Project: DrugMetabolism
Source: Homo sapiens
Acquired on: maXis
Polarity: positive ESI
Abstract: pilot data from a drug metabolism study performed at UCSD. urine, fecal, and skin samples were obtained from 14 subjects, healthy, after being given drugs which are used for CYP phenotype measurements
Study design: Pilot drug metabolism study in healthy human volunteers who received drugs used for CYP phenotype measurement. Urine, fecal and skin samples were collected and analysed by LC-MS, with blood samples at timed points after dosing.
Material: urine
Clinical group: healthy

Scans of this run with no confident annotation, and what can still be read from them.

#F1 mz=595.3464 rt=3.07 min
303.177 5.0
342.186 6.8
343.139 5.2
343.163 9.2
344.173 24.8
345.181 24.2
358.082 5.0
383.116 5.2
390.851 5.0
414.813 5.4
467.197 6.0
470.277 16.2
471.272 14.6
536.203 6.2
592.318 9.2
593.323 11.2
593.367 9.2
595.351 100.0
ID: Tentative composition C33H45N4O6+. What was isolated is the M+2 isotope of that ion. (p = 0.62)

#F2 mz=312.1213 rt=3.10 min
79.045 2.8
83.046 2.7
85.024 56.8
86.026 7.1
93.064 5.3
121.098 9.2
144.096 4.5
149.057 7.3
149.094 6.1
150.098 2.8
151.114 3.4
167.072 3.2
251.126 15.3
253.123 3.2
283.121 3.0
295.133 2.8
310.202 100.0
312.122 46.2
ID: Tentative composition C18H18NO4+. This spectrum alone may not be enough to confirm it. Some main peaks are unassigned, so the spectrum may be mixed.

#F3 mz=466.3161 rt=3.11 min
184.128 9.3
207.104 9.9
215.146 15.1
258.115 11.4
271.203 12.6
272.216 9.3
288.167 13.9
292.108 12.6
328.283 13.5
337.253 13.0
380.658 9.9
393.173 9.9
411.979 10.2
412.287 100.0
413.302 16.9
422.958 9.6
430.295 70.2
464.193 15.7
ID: Ion formula C26H44NO6+; adduct and structure open. Possibly formed in the source.

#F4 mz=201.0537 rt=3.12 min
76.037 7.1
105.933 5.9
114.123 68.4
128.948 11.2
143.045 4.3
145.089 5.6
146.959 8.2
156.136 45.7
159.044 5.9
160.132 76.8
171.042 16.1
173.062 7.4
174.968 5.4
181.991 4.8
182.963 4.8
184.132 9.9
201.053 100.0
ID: Tentative composition C12H9O3+. A better scan would help confirm this. Some main peaks are unassigned, so the spectrum may be mixed.

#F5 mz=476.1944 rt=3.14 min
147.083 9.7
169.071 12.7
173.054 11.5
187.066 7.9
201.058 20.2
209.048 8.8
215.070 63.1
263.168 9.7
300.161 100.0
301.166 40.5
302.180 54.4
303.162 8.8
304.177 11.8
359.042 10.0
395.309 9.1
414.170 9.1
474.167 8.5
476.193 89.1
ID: Tentative composition C24H30NO9+. A better scan would help confirm this. (p = 0.70).
Peaks: m/z 169.071 C5H13O6+; m/z 201.058 C5H13O8+; m/z 215.070 C13H11O3+; m/z 300.161 C18H22NO3+; m/z 476.193 precursor

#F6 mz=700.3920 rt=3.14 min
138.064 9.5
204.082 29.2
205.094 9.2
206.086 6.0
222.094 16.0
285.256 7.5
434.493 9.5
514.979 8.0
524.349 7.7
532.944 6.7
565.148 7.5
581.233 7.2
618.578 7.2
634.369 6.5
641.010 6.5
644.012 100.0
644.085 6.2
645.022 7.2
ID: Tentative composition C35H58NO13+. A better scan would help confirm this. Some main peaks are unassigned, so the spectrum may be mixed.

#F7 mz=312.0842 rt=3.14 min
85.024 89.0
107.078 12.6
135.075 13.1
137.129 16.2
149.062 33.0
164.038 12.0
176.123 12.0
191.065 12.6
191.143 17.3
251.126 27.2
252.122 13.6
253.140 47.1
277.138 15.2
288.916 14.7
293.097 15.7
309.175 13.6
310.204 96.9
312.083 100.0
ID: Ion formula C15H15NNaO5+; adduct and structure open. Another ion of the same compound would help confirm this.

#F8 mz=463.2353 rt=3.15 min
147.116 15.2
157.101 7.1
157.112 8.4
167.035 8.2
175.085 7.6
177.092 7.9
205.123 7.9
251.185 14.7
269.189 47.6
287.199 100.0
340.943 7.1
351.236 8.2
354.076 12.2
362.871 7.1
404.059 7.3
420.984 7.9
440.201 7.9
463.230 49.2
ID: Tentative composition C25H35O8+. A better scan would help confirm this. (p = 0.79).
Peaks: m/z 147.116 C11H15+; m/z 157.101 C12H13+; m/z 177.092 C11H13O2+; m/z 205.123 C13H17O2+; m/z 251.185 C12H27O5+; m/z 269.189 C19H25O+; m/z 287.199 C19H27O2+; m/z 463.230 precursor
Ranked candidates for C25H34O8 [M+H]+: 6-dehydrotestosterone 17-glucosiduronic acid, CC12CCC(=O)C=C1C=CC1C2CCC2(C)C(OC3OC(C(=O)O)C(O)C(O)C3O)CCC12: 5%; CC12CCC3C(CC=C4C=C(OC5OC(C(=O)O)C(O)C(O)C5O)CCC43C)C1CCC2=O: 5%; something else: 90%

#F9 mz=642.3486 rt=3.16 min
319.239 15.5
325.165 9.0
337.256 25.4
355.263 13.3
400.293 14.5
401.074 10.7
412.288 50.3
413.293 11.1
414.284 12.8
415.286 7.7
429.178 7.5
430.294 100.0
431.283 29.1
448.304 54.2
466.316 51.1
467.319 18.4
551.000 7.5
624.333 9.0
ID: Ion C32H52NO12+, likely [M+H]+ of C32H51NO12; structure open. Likely class: Steroids and steroid derivatives. (p = 0.74).
Peaks: m/z 319.239 C24H31+; m/z 325.165 C17H25O6+; m/z 337.256 C17H37O6+; m/z 355.263 C24H35O2+; m/z 412.288 C19H42NO8+; m/z 414.284 C22H40NO6+; m/z 430.294 C26H40NO4+; m/z 448.304 C26H42NO5+; m/z 466.316 C26H44NO6+; m/z 624.333 C32H50NO11+ (H2O lost)
Ranked candidates for C32H51NO12 [M+H]+: CC(CCC(=O)NCC(=O)O)C1CCC2C3C(O)CC4CC(OC5OC(C(=O)O)C(O)C(O)C5O)CCC4(C)C3CC(O)C12C: 39%; CC(CCC(=O)NCC(=O)O)C1CCC2C3CCC4CC(OC5OC(C(=O)O)C(O)C(O)C5O)CC(O)C4(C)C3CC(O)C12C: 5%; something else: 56%

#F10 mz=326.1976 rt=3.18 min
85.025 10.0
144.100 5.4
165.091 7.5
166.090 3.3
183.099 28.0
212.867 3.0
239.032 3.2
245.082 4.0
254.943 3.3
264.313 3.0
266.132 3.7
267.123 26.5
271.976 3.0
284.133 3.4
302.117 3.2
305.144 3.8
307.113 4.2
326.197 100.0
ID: Tentative composition C17H28NO5+. A better scan would help confirm this.

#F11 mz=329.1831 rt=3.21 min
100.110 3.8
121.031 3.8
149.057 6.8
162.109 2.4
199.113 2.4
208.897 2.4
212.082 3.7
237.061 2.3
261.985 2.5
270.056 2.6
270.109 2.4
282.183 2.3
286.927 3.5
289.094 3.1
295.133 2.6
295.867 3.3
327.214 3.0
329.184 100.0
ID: Tentative composition C17H26N2NaO3+. Another ion of the same compound would help confirm this.

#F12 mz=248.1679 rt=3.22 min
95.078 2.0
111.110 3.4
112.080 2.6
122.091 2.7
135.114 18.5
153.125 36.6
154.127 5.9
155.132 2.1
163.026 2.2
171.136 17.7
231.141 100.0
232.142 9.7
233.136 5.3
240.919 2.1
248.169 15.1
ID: Tentative composition C12H26NO2S+. Another ion of the same compound would help confirm this. (p = 0.75).
Peaks: m/z 153.125 C10H17O+ (C2H9NOS lost); m/z 171.136 C10H19O2+ (C2H7NS lost); m/z 231.141 C12H23O2S+ (NH3 lost); m/z 248.169 precursor

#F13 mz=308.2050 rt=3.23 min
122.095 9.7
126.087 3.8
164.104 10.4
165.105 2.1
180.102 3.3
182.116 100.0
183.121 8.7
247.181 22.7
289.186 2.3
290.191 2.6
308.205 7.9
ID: Tentative composition C17H27N2O3+. What was isolated is the M+1 isotope of that ion. (p = 0.69)

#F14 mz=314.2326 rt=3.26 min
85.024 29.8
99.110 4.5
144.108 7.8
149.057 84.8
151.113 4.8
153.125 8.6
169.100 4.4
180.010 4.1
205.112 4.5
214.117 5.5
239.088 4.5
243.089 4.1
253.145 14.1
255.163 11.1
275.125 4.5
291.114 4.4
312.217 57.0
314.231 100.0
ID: Ion formula C17H32NO4+; adduct and structure open. A better scan would help confirm this.

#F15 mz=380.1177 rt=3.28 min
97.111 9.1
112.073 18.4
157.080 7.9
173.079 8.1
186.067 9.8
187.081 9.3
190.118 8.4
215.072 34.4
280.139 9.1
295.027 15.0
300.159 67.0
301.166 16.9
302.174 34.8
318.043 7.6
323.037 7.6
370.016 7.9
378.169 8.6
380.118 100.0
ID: Tentative composition C18H22NO6S+. A better scan would help confirm this. (p = 0.70).
Peaks: m/z 173.079 C8H13O4+; m/z 295.027 C13H11O6S+ (C5H11N lost); m/z 300.159 C18H22NO3+ (SO3 lost); m/z 318.043 C15H12NO5S+ (C3H10O lost); m/z 380.118 precursor

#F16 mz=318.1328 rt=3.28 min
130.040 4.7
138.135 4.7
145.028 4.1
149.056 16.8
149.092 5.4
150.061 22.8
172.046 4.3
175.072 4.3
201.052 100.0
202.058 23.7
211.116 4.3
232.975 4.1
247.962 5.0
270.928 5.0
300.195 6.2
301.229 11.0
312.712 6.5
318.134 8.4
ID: Tentative composition C17H20NO5+. A better scan would help confirm this. (p = 0.77).
Peaks: m/z 145.028 C9H5O2+; m/z 201.052 C12H9O3+; m/z 318.134 precursor

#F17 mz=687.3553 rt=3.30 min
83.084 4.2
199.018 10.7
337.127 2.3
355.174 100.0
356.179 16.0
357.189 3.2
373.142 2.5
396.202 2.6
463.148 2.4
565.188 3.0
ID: Tentative composition C32H56NaO14+. Likely class: Organooxygen compounds. (p = 0.86).
Peaks: m/z 83.084 C6H11+

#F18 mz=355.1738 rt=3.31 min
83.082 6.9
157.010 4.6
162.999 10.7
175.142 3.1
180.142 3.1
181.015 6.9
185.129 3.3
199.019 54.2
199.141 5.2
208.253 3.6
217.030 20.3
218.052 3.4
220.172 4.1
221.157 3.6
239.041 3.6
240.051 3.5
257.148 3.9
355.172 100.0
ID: Ion C16H28NaO7+, likely [M+Na]+ of C16H28O7; structure open. (p = 0.71).
Peaks: m/z 157.010 C4H6NaO5+; m/z 199.019 C6H8NaO6+; m/z 217.030 C6H10NaO7+; m/z 355.172 precursor
Ranked candidates for C16H28O7 [M+Na]+: CC1CCC(C(C)C)C(OC2OC(C(=O)O)C(O)C(O)C2O)C1: 22%; something else: 78%

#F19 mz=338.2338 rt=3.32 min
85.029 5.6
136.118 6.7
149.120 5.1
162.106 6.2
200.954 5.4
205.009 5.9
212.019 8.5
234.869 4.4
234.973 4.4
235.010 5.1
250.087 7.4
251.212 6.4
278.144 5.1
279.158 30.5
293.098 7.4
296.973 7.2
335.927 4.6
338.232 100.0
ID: Tentative composition C19H32NO4+. A better scan would help confirm this.

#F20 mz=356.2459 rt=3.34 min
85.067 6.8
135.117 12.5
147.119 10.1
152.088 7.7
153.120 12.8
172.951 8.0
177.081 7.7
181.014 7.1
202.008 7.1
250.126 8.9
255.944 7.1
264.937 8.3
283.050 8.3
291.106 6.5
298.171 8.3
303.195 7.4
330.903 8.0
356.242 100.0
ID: Tentative composition C19H34NO5+. A better scan would help confirm this.

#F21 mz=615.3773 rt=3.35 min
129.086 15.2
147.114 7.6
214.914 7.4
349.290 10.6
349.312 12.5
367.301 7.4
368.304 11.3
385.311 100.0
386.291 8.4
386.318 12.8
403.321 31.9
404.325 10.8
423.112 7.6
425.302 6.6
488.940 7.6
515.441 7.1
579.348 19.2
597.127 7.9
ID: Tentative composition C32H55O11+. Likely class: Steroids and steroid derivatives. (p = 0.58).
Peaks: m/z 349.290 C19H41O5+; m/z 349.312 C23H41O2+; m/z 385.311 C26H41O2+; m/z 403.321 C26H43O3+; m/z 579.348 C32H51O9+ (2 H2O lost)

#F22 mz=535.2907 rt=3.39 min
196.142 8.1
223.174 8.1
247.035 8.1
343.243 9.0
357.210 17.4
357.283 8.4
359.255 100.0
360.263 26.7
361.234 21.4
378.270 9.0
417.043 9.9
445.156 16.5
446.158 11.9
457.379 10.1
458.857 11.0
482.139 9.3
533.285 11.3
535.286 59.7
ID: Tentative composition C27H44NaO9+. A better scan would help confirm this. (p = 0.75).
Peaks: m/z 357.210 C15H33O9+; m/z 359.255 C21H36NaO3+; m/z 535.286 precursor

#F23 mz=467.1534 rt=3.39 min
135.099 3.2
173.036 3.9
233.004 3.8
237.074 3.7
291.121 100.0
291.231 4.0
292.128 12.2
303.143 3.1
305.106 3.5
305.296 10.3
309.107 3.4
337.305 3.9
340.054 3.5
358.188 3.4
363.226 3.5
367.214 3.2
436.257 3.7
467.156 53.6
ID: Ion C20H28NaO11+, likely [M+Na]+ of C20H28O11; structure open. A better scan would help confirm this. (p = 0.80).
Ranked candidates for C20H28O11 [M+Na]+: CC12CCC(C(=O)OC3OC(C(=O)O)C(O)C(O)C3O)C(CCC(=O)O)C1CCC2=O: 13%; something else: 87%

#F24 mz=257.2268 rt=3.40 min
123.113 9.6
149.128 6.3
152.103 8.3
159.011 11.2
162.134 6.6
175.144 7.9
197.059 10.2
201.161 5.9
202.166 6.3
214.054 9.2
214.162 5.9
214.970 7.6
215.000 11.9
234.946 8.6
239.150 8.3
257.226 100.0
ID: Tentative composition C19H29+. A better scan would help confirm this.

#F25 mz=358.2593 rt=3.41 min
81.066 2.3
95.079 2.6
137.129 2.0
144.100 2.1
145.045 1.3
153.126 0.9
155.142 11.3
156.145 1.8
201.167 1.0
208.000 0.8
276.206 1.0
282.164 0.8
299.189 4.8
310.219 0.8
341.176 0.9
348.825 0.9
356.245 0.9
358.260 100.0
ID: Ion formula C19H36NO5+; adduct and structure open. A better scan would help confirm this.
